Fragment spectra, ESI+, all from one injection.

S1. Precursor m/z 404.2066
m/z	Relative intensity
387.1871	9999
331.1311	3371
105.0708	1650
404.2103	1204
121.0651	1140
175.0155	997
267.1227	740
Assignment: Tentative composition C22H30NO6+. This ion alone may not settle the call. Much of the strong signal is not assigned to this ion. Observed at 0.6 min.

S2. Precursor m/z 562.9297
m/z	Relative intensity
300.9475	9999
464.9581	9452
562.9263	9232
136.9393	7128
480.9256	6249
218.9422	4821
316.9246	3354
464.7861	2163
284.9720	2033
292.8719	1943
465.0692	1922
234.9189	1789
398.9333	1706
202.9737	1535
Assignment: Likely inorganic or metal-containing ion. Observed at 0.4 min.

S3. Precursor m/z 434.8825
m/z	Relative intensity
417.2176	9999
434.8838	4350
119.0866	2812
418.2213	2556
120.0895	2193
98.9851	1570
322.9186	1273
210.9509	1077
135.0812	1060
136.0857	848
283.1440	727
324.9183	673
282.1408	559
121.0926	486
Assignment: Likely inorganic or metal-containing ion. A better scan would help confirm this. Observed at 0.8 min.

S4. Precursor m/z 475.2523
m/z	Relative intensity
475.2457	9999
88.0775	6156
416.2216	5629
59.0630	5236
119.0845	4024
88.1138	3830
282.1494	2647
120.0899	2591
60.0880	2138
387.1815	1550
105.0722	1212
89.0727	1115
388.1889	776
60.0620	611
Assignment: Tentative composition C27H32N5O3+. What was isolated is the M+1 isotope of that ion. Observed at 0.6 min.

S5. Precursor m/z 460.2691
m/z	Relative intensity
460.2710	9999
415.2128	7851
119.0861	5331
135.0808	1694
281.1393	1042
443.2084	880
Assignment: Tentative composition C26H38NO6+. Observed at 0.7 min.
Fragment ions: m/z 119.0861 C9H11+ | m/z 135.0808 C9H11O+ | m/z 281.1393 C15H21O5+ | m/z 415.2128 C24H31O6+ loss of C2H7N | m/z 460.2710 C26H38NO6+ precursor

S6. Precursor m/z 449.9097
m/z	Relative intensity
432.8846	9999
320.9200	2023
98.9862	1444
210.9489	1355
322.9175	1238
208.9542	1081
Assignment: Likely inorganic or metal-containing ion. Observed at 0.8 min.

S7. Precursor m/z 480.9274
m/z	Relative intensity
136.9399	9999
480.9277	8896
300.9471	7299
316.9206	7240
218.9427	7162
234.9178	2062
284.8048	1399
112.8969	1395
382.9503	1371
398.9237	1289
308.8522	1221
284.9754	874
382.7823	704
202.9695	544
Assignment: Likely inorganic or metal-containing ion. Observed at 0.4 min.

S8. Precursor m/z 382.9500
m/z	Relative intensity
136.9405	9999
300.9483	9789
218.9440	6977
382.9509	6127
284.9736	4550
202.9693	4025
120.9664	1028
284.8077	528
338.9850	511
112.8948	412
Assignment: Likely inorganic or metal-containing ion. Observed at 0.4 min.

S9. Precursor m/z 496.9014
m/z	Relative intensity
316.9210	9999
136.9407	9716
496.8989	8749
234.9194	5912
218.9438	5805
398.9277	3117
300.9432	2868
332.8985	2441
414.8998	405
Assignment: Likely inorganic or metal-containing ion. Observed at 0.4 min.

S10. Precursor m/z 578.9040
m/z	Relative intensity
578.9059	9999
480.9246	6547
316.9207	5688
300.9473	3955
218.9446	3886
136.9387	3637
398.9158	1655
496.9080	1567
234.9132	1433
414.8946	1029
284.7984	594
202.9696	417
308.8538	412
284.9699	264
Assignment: Likely inorganic or metal-containing ion. Observed at 0.4 min.

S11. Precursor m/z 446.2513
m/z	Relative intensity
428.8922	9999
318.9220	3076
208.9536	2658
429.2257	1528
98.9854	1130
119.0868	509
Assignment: Precursor loses NH3 to 429.2257. Small ions: 119.0868 C9H11+. Observed at 0.8 min.

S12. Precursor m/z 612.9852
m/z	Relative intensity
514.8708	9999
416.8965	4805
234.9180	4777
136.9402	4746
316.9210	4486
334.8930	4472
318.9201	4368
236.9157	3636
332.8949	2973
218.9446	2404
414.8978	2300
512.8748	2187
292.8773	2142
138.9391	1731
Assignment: Likely inorganic or metal-containing ion. Observed at 0.4 min.

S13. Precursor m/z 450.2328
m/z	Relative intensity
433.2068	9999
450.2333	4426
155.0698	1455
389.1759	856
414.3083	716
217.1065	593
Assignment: [M+NH4]+ of C20H32O10, probably 1,4,7,14,17,20-hexaoxacyclohexacosane-8,13,21,26-tetrone, O=C1CCCCC(=O)OCCOCCOC(=O)CCCCC(=O)OCCOCCO1. Class: Carboxylic acids and derivatives. Observed at 0.5 min.
Fragment ions: m/z 155.0698 C8H11O3+ | m/z 217.1065 C10H17O5+ | m/z 433.2068 C20H33O10+ loss of NH3 | m/z 450.2333 C20H36NO10+ precursor
Structure candidates for C20H32O10 [M+NH4]+, most likely first: 1,4,7,14,17,20-hexaoxacyclohexacosane-8,13,21,26-tetrone, O=C1CCCCC(=O)OCCOCCOC(=O)CCCCC(=O)OCCOCCO1: 0.73 | other: 0.27

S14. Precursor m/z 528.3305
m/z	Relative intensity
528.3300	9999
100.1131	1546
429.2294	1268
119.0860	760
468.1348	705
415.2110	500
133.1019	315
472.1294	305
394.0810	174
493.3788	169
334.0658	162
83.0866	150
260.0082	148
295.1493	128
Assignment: Small ions: 133.1019 C10H13+, 119.0860 C9H11+, 100.1131 C6H14N+, 83.0866 C6H11+. Observed at 0.8 min.

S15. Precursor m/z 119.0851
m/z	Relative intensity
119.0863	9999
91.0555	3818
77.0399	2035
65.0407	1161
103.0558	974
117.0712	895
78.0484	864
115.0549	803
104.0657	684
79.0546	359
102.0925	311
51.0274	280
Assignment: Tentative composition C9H11+. Possibly formed in the source. Observed at 0.7 min.

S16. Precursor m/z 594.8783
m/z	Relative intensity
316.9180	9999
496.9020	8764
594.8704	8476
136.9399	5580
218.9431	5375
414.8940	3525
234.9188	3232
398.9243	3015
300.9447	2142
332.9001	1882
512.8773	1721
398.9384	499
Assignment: Likely inorganic or metal-containing ion. Observed at 0.4 min.

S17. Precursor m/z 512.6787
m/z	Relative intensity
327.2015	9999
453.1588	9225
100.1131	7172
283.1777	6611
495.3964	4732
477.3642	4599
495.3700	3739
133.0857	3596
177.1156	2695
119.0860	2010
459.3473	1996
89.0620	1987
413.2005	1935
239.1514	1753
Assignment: Small ions: 119.0860 C9H11+, 100.1131 C6H14N+. Observed at 0.8 min.

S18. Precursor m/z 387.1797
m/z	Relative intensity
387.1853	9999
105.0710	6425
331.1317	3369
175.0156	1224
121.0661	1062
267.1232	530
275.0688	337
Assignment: Small ions: 121.0661 C8H9O+, 105.0710 C8H9+. Observed at 0.6 min.

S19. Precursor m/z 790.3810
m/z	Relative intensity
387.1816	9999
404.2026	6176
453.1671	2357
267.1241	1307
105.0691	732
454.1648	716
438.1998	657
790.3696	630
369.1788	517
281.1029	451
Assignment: Tentative composition C44H56NO12+. This ion alone may not settle the call. Observed at 0.6 min.
Fragment ions: m/z 105.0691 C8H9+ | m/z 267.1241 C14H19O5+ | m/z 281.1029 C14H17O6+ | m/z 387.1816 C22H27O6+ | m/z 404.2026 C29H26NO+ | m/z 438.1998 C18H32NO11+ | m/z 454.1648 C28H24NO5+

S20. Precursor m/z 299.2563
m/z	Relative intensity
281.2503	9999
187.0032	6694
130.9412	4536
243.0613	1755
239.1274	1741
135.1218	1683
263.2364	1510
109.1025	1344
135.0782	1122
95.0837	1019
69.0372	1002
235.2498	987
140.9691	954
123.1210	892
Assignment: The ion is C18H35O3+. A better scan would help confirm this. Observed at 0.9 min.

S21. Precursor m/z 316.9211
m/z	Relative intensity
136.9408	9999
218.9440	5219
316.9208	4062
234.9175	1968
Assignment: Likely salt cluster ion: C4H9O8PNaK2+. Observed at 0.4 min.

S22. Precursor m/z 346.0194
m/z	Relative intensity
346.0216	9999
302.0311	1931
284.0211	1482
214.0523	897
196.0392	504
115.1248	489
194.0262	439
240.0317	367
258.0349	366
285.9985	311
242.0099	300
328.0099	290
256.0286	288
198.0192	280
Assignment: Likely metal adduct ion. Observed at 0.5 min.

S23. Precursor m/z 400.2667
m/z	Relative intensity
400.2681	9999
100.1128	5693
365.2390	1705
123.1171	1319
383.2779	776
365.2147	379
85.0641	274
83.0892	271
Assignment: Small ions: 123.1171 C9H15+, 100.1128 C6H14N+. Observed at 0.6 min.

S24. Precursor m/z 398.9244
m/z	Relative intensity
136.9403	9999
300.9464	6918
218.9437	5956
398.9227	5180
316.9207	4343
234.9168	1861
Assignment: Likely inorganic or metal-containing ion. Observed at 0.4 min.

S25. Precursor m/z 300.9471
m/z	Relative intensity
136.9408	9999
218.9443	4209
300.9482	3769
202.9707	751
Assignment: Likely inorganic or metal-containing ion. Observed at 0.4 min.

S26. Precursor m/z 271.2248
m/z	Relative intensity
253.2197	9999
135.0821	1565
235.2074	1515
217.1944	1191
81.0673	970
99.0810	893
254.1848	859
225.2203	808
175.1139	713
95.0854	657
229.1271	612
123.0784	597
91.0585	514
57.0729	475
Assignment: The ion is C16H31O3+. A better scan would help confirm this. Observed at 0.7 min.

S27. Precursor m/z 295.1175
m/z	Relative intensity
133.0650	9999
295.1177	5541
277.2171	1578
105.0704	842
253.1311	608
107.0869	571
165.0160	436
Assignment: Tentative composition C15H19O6+. A better scan would help confirm this. Observed at 0.7 min.
Fragment ions: m/z 105.0704 C8H9+ | m/z 133.0650 C9H9O+ | m/z 295.1177 C15H19O6+ precursor

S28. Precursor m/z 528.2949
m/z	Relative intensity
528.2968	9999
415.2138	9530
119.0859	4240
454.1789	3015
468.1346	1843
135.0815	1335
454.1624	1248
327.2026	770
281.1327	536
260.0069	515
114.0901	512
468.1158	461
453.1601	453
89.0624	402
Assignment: Small ions: 135.0815 C9H11O+, 119.0859 C9H11+. Observed at 0.6 min.

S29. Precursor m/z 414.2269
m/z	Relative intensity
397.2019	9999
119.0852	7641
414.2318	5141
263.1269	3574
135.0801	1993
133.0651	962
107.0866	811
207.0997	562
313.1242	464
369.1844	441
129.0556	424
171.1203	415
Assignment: Precursor loses NH3 to 397.2019. Small ions: 119.0852 C9H11+, 107.0866 C8H11+. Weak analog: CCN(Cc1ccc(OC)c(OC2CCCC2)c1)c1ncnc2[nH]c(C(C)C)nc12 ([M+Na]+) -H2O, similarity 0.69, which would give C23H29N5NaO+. Observed at 0.8 min.

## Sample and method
Species: Homo sapiens
Method: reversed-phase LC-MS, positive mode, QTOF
Treatment: rest
Clinical group: healthy control
Material: plasma
Study: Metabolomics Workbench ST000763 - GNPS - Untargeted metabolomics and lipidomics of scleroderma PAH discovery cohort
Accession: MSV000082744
